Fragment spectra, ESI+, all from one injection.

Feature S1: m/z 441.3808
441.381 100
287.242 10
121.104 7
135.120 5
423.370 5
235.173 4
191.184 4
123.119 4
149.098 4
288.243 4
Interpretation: Precursor loses H2O to 423.370. tR 8.9 min.

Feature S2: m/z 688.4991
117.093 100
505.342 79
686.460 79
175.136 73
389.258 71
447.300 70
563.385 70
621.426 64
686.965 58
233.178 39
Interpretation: No confident match or formula. tR 8.9 min.

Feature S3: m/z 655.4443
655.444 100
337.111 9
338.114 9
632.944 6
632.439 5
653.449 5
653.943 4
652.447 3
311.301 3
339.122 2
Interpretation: Unknown. tR 9.0 min.

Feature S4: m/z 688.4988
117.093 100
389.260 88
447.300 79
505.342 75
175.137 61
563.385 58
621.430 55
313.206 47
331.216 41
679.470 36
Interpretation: Low-mass fragments fit 117.093 C6H13O2+. tR 9.0 min.

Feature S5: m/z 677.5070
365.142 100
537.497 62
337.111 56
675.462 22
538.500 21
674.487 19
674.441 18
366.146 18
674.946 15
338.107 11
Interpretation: Unassigned. tR 9.0 min.

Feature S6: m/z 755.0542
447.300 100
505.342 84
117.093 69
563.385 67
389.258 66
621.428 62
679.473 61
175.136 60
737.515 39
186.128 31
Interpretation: Low-mass fragments fit 117.093 C6H13O2+. tR 9.4 min.

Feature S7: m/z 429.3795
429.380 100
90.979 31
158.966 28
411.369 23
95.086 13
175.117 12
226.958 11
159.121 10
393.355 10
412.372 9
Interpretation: Precursor loses H2O to 411.369, 2 H2O to 393.355. Low-mass fragments fit 95.086 C7H11+. tR 9.4 min.

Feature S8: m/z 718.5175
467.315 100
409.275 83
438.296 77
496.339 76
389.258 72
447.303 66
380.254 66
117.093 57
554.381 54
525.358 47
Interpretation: Low-mass fragments fit 117.093 C6H13O2+. tR 9.4 min.

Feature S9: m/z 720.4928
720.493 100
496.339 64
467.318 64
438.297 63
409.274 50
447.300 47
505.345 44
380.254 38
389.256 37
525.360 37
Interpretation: Formula candidates: C41H71NO7P+ (score 0.11, explains 82%). tR 9.5 min.

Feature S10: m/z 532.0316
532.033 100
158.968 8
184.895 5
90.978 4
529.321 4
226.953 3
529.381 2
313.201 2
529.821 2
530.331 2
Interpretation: Likely inorganic or metal-containing ion. A better scan would help confirm this. (p = 0.75). tR 9.6 min.

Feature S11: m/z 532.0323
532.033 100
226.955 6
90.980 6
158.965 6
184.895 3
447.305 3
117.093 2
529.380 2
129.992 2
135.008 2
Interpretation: Likely inorganic or metal-containing ion. (p = 0.80). tR 9.6 min.

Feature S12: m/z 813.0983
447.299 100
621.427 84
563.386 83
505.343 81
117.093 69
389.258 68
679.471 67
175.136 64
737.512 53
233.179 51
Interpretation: Low-mass fragments fit 117.093 C6H13O2+. tR 9.8 min.

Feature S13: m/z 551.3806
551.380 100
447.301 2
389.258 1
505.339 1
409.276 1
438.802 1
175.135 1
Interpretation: Precursor loses C2H6O to 505.339. Formula candidates: C28H55O10+ (score 0.18, explains 87%). tR 9.8 min.

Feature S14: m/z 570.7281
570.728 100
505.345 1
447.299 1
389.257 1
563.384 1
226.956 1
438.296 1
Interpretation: Likely inorganic or metal-containing ion. A better scan would help confirm this. (p = 0.70). tR 10.0 min.

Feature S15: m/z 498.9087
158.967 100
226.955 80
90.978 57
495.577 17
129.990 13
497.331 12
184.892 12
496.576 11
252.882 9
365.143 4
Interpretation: Likely inorganic or metal-containing ion. (p = 0.80). tR 10.1 min.

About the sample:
Sample origin: Homo sapiens
Mass spectrometer: impact
Study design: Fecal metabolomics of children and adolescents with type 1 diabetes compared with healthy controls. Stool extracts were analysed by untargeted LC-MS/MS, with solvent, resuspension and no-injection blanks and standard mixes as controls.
Sample: extract: methanol-water (1:1); clinical group: healthy; method: C18 reverse phase, positive ESI, Bruker Maxis Impact; material: feces
Data set: SEED Grants - - Fecal
Accession: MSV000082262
